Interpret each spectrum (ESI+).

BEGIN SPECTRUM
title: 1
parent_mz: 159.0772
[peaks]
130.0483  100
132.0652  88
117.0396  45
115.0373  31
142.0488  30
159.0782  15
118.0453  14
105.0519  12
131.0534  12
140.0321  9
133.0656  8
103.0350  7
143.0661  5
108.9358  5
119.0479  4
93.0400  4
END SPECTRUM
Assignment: Mass differences fit HCN to 132.0652. Fragments with one fitting formula: 132.0652 C5H10NO3+. Formula: undetermined. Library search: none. Retention 113 s.

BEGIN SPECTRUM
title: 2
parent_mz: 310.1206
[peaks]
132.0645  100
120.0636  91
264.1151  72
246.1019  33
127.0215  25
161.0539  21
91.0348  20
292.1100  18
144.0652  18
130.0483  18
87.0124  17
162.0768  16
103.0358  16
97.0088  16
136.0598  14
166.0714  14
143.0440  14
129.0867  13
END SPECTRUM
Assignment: Mass differences fit H2O to 292.1100, CH2O2 to 264.1151. Fragments with one fitting formula: 144.0652 C6H10NO3+. Formula: undetermined. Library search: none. Retention 66 s.

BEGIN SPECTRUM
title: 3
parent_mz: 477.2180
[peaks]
203.0900  100
231.0863  69
229.1065  65 [C11H17O5+]
183.1008  60 [C10H15O3+]
140.0548  53 [C3H10NO5+]
102.0370  42
118.0688  39
84.0247  37
168.0540  26
185.0800  22 [C9H13O4+]
159.0616  21
213.0732  15 [C8H11N3O4+•]
230.1172  14 [C14H16NO2+]
84.0605  12
259.0833  12 [C12H11N4O3+]
204.0938  12
216.1098  12
141.0519  11
END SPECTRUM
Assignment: Ion C19H33N4O10+, likely [M+H]+ of C19H32N4O10; structure open. A better scan would help confirm this. Retention 83 s.

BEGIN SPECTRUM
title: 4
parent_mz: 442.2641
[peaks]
230.1018  100 [C10H16NO5+]
244.1211  38
213.0759  24
86.0773  17
231.1054  15
147.0600  14
173.1150  9
185.1500  8
227.0945  8
133.0444  7
171.0619  6 [C3H11N2O6+]
130.0343  5
86.0415  5
129.0860  5
183.1368  4
188.0577  4
END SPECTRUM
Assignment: Tentative composition C20H36N5O6+. A better scan would help confirm this. Retention 120 s.

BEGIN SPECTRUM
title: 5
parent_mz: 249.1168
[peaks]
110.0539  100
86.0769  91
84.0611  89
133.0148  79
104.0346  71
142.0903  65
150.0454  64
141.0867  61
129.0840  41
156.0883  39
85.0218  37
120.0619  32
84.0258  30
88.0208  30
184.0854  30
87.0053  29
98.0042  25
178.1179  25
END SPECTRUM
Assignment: Formula: undetermined. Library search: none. Retention 71 s.

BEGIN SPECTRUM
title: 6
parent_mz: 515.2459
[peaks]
302.1258  100 [C16H18N2O4+•]
186.1112  39
129.0867  28
155.0684  27
303.1236  18 [C17H19O5+]
84.0615  16
127.0711  16
205.0715  15
385.2181  14
171.0621  13
244.1143  12 [C6H18N3O7+]
229.1437  12
86.0763  12
183.0985  11
189.0753  11 [C8H13O5+]
301.1386  10 [C13H21N2O6+]
245.0690  10
287.1334  9
END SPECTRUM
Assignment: Ion C21H35N6O9+, likely [M+H]+ of C21H34N6O9; structure open. A better scan would help confirm this. Retention 94 s.

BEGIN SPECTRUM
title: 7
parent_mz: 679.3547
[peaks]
679.3497  100 [C29H47N10O9+ (precursor)]
266.1166  68 [C17H16NO2+]
436.2245  56
244.1159  49 [C7H14N7O3+]
110.0530  47
408.2395  40
259.0840  24
323.1443  23
245.1218  21
373.1912  21
102.0382  20
312.1465  19 [C16H18N5O2+]
187.0929  16
155.0762  16
189.0693  15 [C15H9+]
432.1739  14
362.1665  13
170.0503  13
END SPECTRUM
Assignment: Tentative composition C29H47N10O9+. A better scan would help confirm this. Retention 118 s.
Candidates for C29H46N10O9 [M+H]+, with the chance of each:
CC(C)CC(NC(=O)CNC(=O)C(CCC(N)=O)NC(=O)C(N)Cc1cnc[nH]1)C(=O)N1CCCC1C(=O)NC(CCC(N)=O)C(=O)O (20%)
CC(NC(=O)C(NC(=O)C(Cc1cnc[nH]1)NC(=O)C(N)CCC(N)=O)C(C)C)C(=O)N1CCCC1C(=O)NC(CCC(N)=O)C(=O)O (in silico) (3%)
not listed (77%)

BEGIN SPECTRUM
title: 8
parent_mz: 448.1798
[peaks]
159.0764  100 [C6H11N2O3+]
330.2056  58 [C18H26N4O2+•]
170.0462  46
130.0481  32
86.0778  26
132.0657  25 [C5H10NO3+]
130.0355  24
160.0795  22
129.0860  20
202.0733  19
285.0799  18
221.1182  17 [C13H17O3+]
112.0661  17
147.0579  16
257.0793  16
262.0966  15
269.1434  15
84.0255  14
END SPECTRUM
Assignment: Tentative composition C20H26N5O7+. A better scan would help confirm this. Retention 101 s.
Candidates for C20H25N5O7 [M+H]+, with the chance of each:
NC(=O)CCC(NC(=O)C(CC(=O)O)NC(=O)C(N)Cc1c[nH]c2ccccc12)C(=O)O (12%)
NC(=O)CC(NC(=O)C(CCC(=O)O)NC(=O)C(N)Cc1c[nH]c2ccccc12)C(=O)O (9%)
not listed (79%)

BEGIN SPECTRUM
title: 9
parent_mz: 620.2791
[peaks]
259.0818  100
231.0866  91
197.1176  84 [C11H17O3+]
540.0031  81
241.0706  58
558.0180  51
148.0476  47
277.0964  41 [C17H13N2O2+]
102.0363  35
326.1608  32
215.1311  26 [C14H17NO+•]
213.0748  25 [C10H13O5+]
393.9658  23
391.9693  23
388.1249  22 [C16H22NO10+]
260.0803  21 [C16H10N3O+]
86.0752  21
475.9878  20
END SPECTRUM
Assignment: Ion C25H42N5O13+, likely [M+H]+ of C25H41N5O13; structure open. A better scan would help confirm this. Retention 86 s.

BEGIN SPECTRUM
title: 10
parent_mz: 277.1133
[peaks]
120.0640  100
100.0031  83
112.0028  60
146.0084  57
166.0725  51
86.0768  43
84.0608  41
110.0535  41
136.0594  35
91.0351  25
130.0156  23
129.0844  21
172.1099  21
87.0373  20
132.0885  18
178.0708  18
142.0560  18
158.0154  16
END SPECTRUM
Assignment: Fragments with one fitting formula: 112.0028 C4H2NO3+, 100.0031 C3H2NO3+. Formula: undetermined. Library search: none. Retention 119 s.

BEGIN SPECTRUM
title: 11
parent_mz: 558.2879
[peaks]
171.0628  100
430.2242  55 [C13H32N7O9+ (C10H8 lost)]
247.1019  55
147.0618  43
86.0770  37
284.1487  36 [C14H22NO5+]
188.0582  30 [C10H8N2O2+•]
188.0909  22 [C8H14NO4+]
260.1531  21 [C15H20N2O2+•]
417.1751  18
127.0728  18
110.0550  17
304.1281  17 [C15H18N3O4+]
86.0417  15
172.0641  15
341.1744  14
143.0654  13
431.2260  13
END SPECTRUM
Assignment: Tentative composition C23H40N7O9+. A better scan would help confirm this. Retention 117 s.

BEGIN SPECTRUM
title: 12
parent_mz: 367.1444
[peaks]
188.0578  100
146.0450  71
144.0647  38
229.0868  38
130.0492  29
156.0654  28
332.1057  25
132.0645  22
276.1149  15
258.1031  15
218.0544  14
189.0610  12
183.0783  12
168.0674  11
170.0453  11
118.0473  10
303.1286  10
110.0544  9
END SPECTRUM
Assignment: Mass differences fit H2O + NH3 to 332.1057, CH2O2 + H2O to 303.1286. Fragments with one fitting formula: 144.0647 C6H10NO3+, 132.0645 C5H10NO3+, 130.0492 C5H8NO3+. Formula: undetermined. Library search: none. Retention 109 s.

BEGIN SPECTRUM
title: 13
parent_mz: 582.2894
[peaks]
454.2251  100 [C15H32N7O9+ (C10H8 lost)]
187.0943  39
357.1695  24
226.1085  19
339.1575  17
212.0909  14 [C10H14NO4+]
455.2220  14 [C19H31N6O7+ (C6H9NO2 lost)]
129.0863  14
268.1255  13 [C7H18N5O6+]
582.2904  13 [C25H40N7O9+ (precursor)]
456.2378  12 [C22H30N7O4+ (C3H10O5 lost)]
396.1849  12 [C12H26N7O8+ (C13H14O lost)]
244.1183  11
127.0704  11
84.0605  10
86.0761  10
244.1527  10
293.0964  10
END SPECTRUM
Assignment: Ion C25H40N7O9+, likely [M+H]+ of C25H39N7O9; structure open. A better scan would help confirm this. Retention 92 s.
Candidates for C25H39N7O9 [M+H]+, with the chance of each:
CC(N)C(=O)NCC(=O)N1CCCC1C(=O)N1CC(O)CC1C(=O)NCC(=O)N1CCCC1C(=O)NC(C)C(=O)O (in silico) (10%)
not listed (90%)

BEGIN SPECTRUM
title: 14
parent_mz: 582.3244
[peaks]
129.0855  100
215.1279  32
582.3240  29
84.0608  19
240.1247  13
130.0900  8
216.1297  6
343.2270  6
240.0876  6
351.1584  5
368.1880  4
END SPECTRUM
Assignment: Ion formula C26H44N7O8+; adduct and structure open. A better scan would help confirm this. Retention 102 s.

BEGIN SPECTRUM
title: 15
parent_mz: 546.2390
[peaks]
332.1360  100
235.0827  69 [C10H11N4O3+]
187.0958  61 [C9H15O4+]
185.0777  49 [C4H13N2O6+]
157.0835  48
188.0978  23
226.1432  18 [C12H20NO3+]
86.0756  17
543.2979  16
130.0318  15
127.0725  14
155.0653  13
477.2177  13 [C19H33N4O10+ (C3H3NO lost)]
129.0852  13
112.0671  13
333.1515  13 [C10H25N2O10+]
199.0631  12 [C12H9NO2+•]
459.1984  12 [C20H31N2O10+ (C2H5N3O lost)]
END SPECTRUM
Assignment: Tentative composition C22H36N5O11+. A better scan would help confirm this. Retention 89 s.

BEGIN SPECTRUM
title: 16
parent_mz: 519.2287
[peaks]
215.1272  100 [C11H19O4+]
259.0804  51 [C11H15O7+]
84.0251  45
102.0372  43
86.0765  40
197.1147  34 [C9H15N3O2+•]
241.0726  32 [C12H9N4O2+]
148.0442  26
243.1247  19 [C13H15N4O+]
225.1093  14 [C7H17N2O6+]
129.0855  13
263.1693  12
129.0486  11
170.1034  11
130.0345  11
84.0627  11
216.1276  11
155.0677  10
END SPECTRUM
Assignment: Ion C21H35N4O11+, likely [M+H]+ of C21H34N4O11; structure open. A better scan would help confirm this. Retention 97 s.
Candidates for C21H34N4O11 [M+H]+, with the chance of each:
CC(C)CC(NC(=O)C(N)CCC(=O)O)C(=O)NC(CCC(=O)O)C(=O)NC(CCC(=O)O)C(=O)O (in silico) (7%)
CCC(C)C(NC(=O)C(N)CCC(=O)O)C(=O)NC(CCC(=O)O)C(=O)NC(CCC(=O)O)C(=O)O (in silico) (3%)
not listed (90%)

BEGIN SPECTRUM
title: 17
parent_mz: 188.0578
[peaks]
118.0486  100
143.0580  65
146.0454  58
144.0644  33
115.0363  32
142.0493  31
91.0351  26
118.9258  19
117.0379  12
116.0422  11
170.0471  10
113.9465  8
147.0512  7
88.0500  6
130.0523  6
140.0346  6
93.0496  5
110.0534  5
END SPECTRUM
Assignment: Tentative composition C8H6N5O+. May be an in-source fragment. Some main peaks are unassigned, so the spectrum may be mixed. Retention 109 s.

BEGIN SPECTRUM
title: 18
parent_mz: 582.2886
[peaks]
454.2262  100 [C15H32N7O9+ (C10H8 lost)]
357.1701  53
455.2308  31
187.0942  23
171.0628  19
211.0932  18
226.1111  17 [C14H14N2O+•]
127.0708  13
396.1797  12
339.1516  12 [C11H23N4O8+]
456.2271  11
256.1173  10 [C12H18NO5+]
188.1008  10
365.1775  9 [C12H25N6O7+]
183.0618  9
330.1532  8
136.0599  8 [C4H10NO4+]
295.1267  8
END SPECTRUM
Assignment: Tentative composition C25H40N7O9+. A better scan would help confirm this. Retention 92 s.
Candidates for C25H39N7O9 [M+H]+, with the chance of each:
CC(N)C(=O)NCC(=O)N1CCCC1C(=O)N1CC(O)CC1C(=O)NCC(=O)N1CCCC1C(=O)NC(C)C(=O)O (in silico) (10%)
not listed (90%)

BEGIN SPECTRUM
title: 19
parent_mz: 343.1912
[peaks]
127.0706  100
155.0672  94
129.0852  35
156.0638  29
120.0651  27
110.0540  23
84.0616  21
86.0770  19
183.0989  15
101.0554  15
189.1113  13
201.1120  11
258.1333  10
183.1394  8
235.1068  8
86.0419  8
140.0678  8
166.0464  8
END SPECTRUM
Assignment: Tentative composition C21H27O4+. Some main peaks are unassigned, so the spectrum may be mixed. Retention 110 s.

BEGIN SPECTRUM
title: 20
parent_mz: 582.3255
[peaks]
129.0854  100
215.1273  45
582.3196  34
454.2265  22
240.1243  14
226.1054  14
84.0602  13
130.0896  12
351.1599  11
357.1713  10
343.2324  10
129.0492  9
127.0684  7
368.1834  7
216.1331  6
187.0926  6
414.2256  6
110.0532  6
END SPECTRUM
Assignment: Tentative composition C26H44N7O8+. A better scan would help confirm this. Retention 100 s.

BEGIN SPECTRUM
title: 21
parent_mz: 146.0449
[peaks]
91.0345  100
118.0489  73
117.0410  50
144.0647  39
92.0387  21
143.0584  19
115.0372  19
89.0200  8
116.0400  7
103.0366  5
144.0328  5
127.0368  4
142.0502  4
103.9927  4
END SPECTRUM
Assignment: Mass differences fit CO to 118.0489. Fragments with one fitting formula: 118.0489 C4H8NO3+. Formula: undetermined. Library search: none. Retention 111 s.

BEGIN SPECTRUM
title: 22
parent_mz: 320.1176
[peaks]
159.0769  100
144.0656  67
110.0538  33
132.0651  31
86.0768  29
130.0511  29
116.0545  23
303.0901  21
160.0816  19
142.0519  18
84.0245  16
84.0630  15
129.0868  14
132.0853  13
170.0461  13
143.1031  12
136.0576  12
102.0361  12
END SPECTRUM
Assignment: Mass differences fit NH3 to 303.0901. Fragments with one fitting formula: 144.0656 C6H10NO3+, 132.0651 C5H10NO3+. Formula: undetermined. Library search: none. Retention 93 s.

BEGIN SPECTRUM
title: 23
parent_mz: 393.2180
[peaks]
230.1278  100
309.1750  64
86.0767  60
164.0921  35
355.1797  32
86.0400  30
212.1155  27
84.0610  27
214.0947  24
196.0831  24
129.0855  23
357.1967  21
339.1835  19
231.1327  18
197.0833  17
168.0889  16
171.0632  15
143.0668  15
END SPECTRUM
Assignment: Mass differences fit 2 H2O to 357.1967. Formula: undetermined. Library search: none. Retention 99 s.

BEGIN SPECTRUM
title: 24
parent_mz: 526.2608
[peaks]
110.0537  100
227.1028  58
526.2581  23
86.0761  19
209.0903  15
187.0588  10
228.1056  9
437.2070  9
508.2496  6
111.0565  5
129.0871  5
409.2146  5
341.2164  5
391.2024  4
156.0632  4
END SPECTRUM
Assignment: Ion formula C22H36N7O8+; adduct and structure open. A better scan would help confirm this. Some main peaks are unassigned, so the spectrum may be mixed. Retention 85 s.

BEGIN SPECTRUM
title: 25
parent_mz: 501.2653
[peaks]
203.0909  100 [C9H15O5+]
157.1188  67
283.0853  43
185.1151  29 [C6H13N6O+]
241.0725  24 [C12H9N4O2+]
86.0775  18
317.1398  15
299.1655  14
300.1097  14
307.1189  12 [C16H19O6+ (C5H18N6O2 lost)]
299.1294  12
279.1249  11 [C18H17NO2+•]
84.0617  11
204.0958  9
282.0982  9 [C13H16NO6+]
129.0867  9
158.1218  9
184.0963  9 [C9H14NO3+]
END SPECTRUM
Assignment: Ion C21H37N6O8+, likely [M+H]+ of C21H36N6O8; structure open. A better scan would help confirm this. Retention 84 s.

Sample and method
Instrument: maXis
Study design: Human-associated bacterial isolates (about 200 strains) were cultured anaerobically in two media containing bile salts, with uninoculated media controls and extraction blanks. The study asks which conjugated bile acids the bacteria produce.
Sample metadata: run type: medium control; time: 72 h anaerobic incubation; method: polar C18 reverse phase, positive ESI, maXis Q-ToF; medium: reinforced clostridial medium with bile salts; extract: methanol; strain: Prevotella histicola F0411
Study: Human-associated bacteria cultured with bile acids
